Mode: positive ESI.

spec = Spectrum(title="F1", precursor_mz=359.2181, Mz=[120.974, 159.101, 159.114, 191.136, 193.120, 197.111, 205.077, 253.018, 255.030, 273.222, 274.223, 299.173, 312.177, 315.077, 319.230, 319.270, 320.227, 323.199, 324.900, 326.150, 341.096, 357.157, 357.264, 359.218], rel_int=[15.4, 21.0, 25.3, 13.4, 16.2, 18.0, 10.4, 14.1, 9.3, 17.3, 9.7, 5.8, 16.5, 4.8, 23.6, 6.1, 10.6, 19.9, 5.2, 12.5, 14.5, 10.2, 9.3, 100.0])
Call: Tentative composition C20H32NaO4+. A better scan would help confirm this. RT = 256 s

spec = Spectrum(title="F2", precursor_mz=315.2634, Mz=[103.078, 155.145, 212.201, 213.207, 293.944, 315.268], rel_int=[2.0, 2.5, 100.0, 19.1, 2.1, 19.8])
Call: [M+H]+ of C17H34N2O3; best candidate, uncertain: 2-[3-(decanoylamino)propyl-dimethylazaniumyl]acetate, CCCCCCCCCC(=O)NCCC[N+](C)(C)CC(=O)[O-]. RT = 241 s.
Structure candidates for C17H34N2O3 [M+H]+, most likely first: 0.53 2-[3-(decanoylamino)propyl-dimethylazaniumyl]acetate, CCCCCCCCCC(=O)NCCC[N+](C)(C)CC(=O)[O-] | 0.47 other
Peaks: 212.201 = C13H26NO+

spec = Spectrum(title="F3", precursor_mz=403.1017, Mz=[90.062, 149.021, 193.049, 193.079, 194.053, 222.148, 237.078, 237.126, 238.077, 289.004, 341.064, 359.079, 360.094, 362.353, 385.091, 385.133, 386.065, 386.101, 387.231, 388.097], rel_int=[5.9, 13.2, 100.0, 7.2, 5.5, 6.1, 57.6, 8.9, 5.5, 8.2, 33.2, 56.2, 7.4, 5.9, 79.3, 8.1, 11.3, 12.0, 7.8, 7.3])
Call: [M+H]+ of C20H18O9; best candidate, uncertain: O=C(O)c1ccc(C(=O)OCCOC(=O)c2ccc(C(=O)OCCO)cc2)cc1. Likely class: Benzene and substituted derivatives. RT = 250 s.
Structure candidates for C20H18O9 [M+H]+, most likely first: 0.55 O=C(O)c1ccc(C(=O)OCCOC(=O)c2ccc(C(=O)OCCO)cc2)cc1 | 0.03 O=C(O)c1ccc(C(=O)OCCOCCOC(=O)c2ccc(C(=O)O)cc2)cc1 | 0.42 other
Peaks: 385.091 = C20H17O8+ (H2O lost) | 359.079 = C18H15O8+ (C2H4O lost) | 341.064 = C18H13O7+ (C2H6O2 lost) | 237.126 = C17H17O+ | 237.078 = C12H13O5+ | 193.049 = C10H9O4+

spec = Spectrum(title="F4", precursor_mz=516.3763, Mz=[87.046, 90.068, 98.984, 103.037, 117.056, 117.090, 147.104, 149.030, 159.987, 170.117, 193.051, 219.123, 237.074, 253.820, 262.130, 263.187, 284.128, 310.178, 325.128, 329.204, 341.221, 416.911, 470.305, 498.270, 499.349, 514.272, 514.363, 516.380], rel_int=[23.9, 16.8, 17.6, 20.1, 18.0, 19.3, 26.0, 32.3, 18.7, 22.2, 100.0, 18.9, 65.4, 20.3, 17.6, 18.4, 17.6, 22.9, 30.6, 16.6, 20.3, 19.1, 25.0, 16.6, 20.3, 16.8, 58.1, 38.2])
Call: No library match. No formula scored well. Losses from the precursor: NH3 to 499.349. Small ions: 103.037 C4H7O3+. RT = 236 s

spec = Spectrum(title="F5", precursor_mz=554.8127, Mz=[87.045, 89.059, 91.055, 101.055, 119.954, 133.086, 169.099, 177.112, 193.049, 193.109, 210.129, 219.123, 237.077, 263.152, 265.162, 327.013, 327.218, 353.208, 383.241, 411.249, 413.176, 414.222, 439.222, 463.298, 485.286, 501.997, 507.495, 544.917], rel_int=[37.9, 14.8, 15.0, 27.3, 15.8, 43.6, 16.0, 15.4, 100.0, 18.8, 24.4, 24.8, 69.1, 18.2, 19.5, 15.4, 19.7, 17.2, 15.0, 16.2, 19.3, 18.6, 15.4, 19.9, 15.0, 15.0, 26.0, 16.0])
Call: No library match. No formula scored well. Small ions: 89.059 C4H9O2+, 87.045 C4H7O2+. RT = 239 s

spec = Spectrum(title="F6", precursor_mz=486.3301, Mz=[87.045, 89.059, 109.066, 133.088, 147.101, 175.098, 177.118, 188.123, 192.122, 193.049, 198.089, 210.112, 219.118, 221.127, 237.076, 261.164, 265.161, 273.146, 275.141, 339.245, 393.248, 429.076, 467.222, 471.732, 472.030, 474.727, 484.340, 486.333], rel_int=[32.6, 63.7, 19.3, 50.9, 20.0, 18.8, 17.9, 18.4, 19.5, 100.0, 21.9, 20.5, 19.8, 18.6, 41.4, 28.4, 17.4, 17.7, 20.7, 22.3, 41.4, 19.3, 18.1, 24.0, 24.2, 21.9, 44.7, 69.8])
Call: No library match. No formula scored well. Small ions: 89.059 C4H9O2+, 87.045 C4H7O2+. RT = 234 s

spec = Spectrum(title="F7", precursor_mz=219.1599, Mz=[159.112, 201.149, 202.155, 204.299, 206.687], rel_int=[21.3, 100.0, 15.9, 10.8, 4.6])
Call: Likely formula C11H22O4 ([M+H]+, ion C11H23O4+). RT = 249 s.
Peaks: 201.149 = C11H21O3+ (H2O lost)

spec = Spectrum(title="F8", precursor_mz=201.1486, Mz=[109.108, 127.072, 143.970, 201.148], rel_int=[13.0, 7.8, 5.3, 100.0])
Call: Tentative composition C11H21O3+. A better scan would help confirm this. RT = 256 s

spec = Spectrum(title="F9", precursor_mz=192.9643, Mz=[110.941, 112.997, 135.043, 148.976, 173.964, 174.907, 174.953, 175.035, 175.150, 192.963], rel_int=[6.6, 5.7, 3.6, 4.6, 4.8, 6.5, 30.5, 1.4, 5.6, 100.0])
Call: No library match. No formula scored well. Losses from the precursor: H2O to 174.953, CO2 to 148.976. RT = 240 s

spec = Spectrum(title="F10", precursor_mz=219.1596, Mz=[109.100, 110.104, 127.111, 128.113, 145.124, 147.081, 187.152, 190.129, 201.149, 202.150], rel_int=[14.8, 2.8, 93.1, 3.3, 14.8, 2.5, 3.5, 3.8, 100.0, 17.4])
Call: A weak lead: MG 8:0, C11H22O4, [M+H]+. RT = 256 s.
Peaks: 201.149 = C11H21O3+ (H2O lost) | 145.124 = C8H17O2+ (C3H6O2 lost) | 127.111 = C8H15O+ (C3H8O3 lost) | 109.100 = C8H13+

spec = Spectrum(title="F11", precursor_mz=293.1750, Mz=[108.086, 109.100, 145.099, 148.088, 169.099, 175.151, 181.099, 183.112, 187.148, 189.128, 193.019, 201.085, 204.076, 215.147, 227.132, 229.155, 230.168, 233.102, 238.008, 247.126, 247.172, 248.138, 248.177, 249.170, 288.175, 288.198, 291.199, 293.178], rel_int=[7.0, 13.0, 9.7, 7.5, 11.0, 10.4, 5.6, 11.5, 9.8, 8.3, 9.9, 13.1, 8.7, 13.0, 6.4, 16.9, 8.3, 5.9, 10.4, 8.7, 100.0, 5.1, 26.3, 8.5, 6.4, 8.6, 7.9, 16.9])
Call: Likely formula C17H24O4 ([M+H]+, ion C17H25O4+). RT = 236 s.
Peaks: 247.172 = C16H23O2+ (CH2O2 lost) | 189.128 = C13H17O+ | 187.148 = C14H19+ | 181.099 = C14H13+ | 145.099 = C11H13+ | 109.100 = C8H13+

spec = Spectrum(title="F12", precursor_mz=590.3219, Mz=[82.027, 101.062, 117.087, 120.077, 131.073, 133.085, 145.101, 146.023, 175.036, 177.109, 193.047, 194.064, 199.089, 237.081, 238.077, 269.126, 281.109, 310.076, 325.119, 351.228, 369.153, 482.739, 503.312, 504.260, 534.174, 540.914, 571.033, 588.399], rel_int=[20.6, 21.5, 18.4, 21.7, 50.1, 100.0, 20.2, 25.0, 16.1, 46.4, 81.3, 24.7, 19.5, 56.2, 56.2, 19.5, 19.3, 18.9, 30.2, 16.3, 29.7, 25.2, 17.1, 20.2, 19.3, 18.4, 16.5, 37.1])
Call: Tentative composition C30H50NNaO7P+. This spectrum alone may not be enough to confirm it. RT = 242 s.
Peaks: 269.126 = C12H23NaO3P+ | 145.101 = C11H13+ | 120.077 = C6H11NNa+ | 82.027 = C2H5NNaO+

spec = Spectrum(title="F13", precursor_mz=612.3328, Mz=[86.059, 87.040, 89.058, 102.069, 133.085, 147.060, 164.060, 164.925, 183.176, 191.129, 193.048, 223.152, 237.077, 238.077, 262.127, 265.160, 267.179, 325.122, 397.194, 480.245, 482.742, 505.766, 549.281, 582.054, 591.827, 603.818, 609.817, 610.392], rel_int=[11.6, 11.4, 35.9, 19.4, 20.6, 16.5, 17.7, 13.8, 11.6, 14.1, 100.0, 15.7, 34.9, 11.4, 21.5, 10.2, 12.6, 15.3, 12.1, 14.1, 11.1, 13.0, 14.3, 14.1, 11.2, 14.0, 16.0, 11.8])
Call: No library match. No formula scored well. Small ions: 89.058 C4H9O2+, 86.059 C4H8NO+. RT = 244 s

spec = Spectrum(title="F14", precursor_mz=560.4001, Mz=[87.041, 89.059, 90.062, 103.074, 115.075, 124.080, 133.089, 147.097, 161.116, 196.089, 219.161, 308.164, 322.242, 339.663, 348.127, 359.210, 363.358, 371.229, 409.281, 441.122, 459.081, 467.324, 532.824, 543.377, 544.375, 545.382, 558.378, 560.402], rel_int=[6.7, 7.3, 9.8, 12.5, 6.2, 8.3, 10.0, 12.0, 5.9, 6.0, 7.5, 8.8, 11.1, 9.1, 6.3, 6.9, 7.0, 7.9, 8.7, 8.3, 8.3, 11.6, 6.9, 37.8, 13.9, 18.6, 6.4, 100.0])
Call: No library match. No formula scored well. Losses from the precursor: NH3 to 543.377. Small ions: 89.059 C4H9O2+. RT = 235 s

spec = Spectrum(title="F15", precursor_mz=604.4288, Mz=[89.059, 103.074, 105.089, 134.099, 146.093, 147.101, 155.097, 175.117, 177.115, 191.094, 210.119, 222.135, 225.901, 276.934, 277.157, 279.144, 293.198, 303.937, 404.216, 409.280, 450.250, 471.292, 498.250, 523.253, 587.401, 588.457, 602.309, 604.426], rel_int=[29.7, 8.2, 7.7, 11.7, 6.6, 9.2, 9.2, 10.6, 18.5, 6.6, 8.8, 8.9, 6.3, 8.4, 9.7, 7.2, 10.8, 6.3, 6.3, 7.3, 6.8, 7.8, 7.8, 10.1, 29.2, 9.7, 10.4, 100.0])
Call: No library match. No formula scored well. Losses from the precursor: NH3 to 587.401. Small ions: 105.089 C5H13O2+, 89.059 C4H9O2+. RT = 237 s

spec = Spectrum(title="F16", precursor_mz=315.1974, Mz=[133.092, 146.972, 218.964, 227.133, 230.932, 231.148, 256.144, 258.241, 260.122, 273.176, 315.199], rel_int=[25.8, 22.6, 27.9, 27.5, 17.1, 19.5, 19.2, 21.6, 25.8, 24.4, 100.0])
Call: Tentative composition C20H27O3+. A better scan would help confirm this. Some main peaks are unassigned, so the spectrum may be mixed. RT = 253 s

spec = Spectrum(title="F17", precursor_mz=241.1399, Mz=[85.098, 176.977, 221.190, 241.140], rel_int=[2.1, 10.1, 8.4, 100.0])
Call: Composition C11H22NaO4+; not identified further. This ion alone may not settle the call. RT = 255 s

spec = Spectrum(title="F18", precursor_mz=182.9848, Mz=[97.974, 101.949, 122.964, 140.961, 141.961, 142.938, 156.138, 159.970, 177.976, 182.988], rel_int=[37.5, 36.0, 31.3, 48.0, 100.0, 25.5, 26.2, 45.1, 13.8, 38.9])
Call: Likely inorganic or metal-containing ion. A better scan would help confirm this. RT = 244 s

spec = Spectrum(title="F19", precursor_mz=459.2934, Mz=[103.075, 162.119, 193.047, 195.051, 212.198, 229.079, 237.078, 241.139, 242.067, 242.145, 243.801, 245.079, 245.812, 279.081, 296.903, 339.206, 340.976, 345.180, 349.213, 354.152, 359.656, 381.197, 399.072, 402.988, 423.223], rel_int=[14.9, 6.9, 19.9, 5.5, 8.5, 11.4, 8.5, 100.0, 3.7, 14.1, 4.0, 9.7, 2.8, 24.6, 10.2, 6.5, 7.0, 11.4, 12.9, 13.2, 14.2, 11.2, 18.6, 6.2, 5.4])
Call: Composition C22H44NaO8+; not identified further. This ion alone may not settle the call. Some main peaks are unassigned, so the spectrum may be mixed. RT = 256 s

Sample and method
Sample origin: Homo sapiens
MS platform: maXis
Preparation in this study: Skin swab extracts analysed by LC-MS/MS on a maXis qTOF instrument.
Run details: material: skin swab extract
Data set: skin swabs
Accession: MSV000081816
